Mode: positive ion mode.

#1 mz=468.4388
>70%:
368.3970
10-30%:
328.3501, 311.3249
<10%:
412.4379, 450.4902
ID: Composition C29H58NO3+; not identified further. This scan alone may not settle the call. Some main peaks are unassigned, so the spectrum may be mixed. It comes off at 51.8 min.

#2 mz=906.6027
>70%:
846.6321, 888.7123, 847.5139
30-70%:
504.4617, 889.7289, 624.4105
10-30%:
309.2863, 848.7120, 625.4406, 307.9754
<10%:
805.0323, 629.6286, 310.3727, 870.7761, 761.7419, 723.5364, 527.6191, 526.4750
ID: Best ion formula, uncertain: C47H89NO13P+. This scan alone may not settle the call. It comes off at 54.0 min.

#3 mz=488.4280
>70%:
471.4246, 470.4175 [C28H56NO4+ loss of H2O]
30-70%:
432.3289
10-30%:
149.0721
<10%:
431.3657, 433.2132, 270.2581, 146.1039, 123.0882
ID: C28H58NO5+; most likely C28H57NO5 as [M+H]+. No structure assigned. (p = 0.82). It comes off at 53.6 min.

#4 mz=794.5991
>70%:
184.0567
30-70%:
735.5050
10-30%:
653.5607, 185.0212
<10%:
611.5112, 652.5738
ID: Best ion formula, uncertain: C46H85NO7P+. This scan alone may not settle the call. It comes off at 55.3 min.

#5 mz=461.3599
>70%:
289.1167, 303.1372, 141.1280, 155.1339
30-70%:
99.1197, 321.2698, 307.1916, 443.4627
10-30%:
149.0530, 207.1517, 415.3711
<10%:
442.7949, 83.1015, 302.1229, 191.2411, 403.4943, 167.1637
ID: Composition C29H49O4+; not identified further. This scan alone may not settle the call. Some main peaks are unassigned, so the spectrum may be mixed. It comes off at 53.4 min.

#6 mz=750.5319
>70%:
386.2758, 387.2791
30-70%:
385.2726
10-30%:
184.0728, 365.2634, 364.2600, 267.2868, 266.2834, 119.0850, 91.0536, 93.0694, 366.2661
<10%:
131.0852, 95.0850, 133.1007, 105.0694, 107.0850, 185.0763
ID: Fragments with one fitting formula: 133.1007 C10H13+, 131.0852 C10H11+, 119.0850 C9H11+, 107.0850 C8H11+, 105.0694 C8H9+, 95.0850 C7H11+, 93.0694 C7H9+, 91.0536 C7H7+. No confident formula. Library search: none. It comes off at 55.1 min.

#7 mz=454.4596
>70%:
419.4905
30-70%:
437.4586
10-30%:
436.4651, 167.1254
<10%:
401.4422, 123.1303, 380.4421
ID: Best ion formula, uncertain: C29H60NO2+. This scan alone may not settle the call. Some main peaks are unassigned, so the spectrum may be mixed. It comes off at 54.2 min.

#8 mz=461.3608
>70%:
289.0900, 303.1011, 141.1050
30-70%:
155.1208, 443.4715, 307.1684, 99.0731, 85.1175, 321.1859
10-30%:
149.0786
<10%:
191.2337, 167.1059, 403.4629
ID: Composition C29H49O4+; not identified further. This scan alone may not settle the call. Some main peaks are unassigned, so the spectrum may be mixed. It comes off at 54.8 min.

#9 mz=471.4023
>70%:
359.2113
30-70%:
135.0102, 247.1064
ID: Composition C28H55O5+; not identified further. This scan alone may not settle the call. Some main peaks are unassigned, so the spectrum may be mixed. It comes off at 53.6 min.

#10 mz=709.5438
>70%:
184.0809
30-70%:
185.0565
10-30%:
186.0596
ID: Ranked ion formulas (unconfirmed): C37H78N2O8P+, score 0.20. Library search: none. It comes off at 52.0 min.

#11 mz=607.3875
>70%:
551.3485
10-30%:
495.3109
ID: Best ion formula, uncertain: C38H56O4P+. This scan alone may not settle the call. It comes off at 54.6 min.

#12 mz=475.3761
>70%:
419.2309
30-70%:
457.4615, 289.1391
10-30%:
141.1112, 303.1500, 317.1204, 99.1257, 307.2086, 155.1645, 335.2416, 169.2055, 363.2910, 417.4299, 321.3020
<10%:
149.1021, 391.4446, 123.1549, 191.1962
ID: Best ion formula, uncertain: C30H51O4+. This scan alone may not settle the call. Some main peaks are unassigned, so the spectrum may be mixed. It comes off at 51.9 min.

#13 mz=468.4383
>70%:
468.4392 [C29H58NO3+ precursor], 368.3508 [C23H46NO2+]
10-30%:
328.3198 [C20H42NO2+], 311.2932 [C20H39O2+]
ID: Tentatively CCCCCCCCCCCCCCCCCC(=O)OCCN1C(C)(C)CC(O)CC1(C)C or a related isomer (C29H57NO3, [M+H]+). Likely class: Fatty Acyls. (p = 0.52). It comes off at 52.8 min.
Structure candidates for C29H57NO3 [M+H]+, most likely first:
  CCCCCCCCCCCCCCCCCC(=O)OCCN1C(C)(C)CC(O)CC1(C)C: 0.43
  not listed: 0.57

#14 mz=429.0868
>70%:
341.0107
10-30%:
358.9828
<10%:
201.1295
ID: Reads as siloxane background ion. This scan alone may not settle the call. (p = 0.93). It comes off at 51.3 min.

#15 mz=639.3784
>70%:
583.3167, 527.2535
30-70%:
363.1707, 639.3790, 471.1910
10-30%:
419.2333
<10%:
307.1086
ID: Neutral losses: C4H8 to 583.3167. Ranked ion formulas (unconfirmed): C38H56O6P+, score 0.37. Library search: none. It comes off at 54.8 min.

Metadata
Sample origin: Homo sapiens
Acquired on: LTQ Orbitrap Velos
Extract: MPLEx chloroform phase (lipids)
Material: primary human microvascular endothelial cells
Treatment: mock infection
Time: 48 h
Method: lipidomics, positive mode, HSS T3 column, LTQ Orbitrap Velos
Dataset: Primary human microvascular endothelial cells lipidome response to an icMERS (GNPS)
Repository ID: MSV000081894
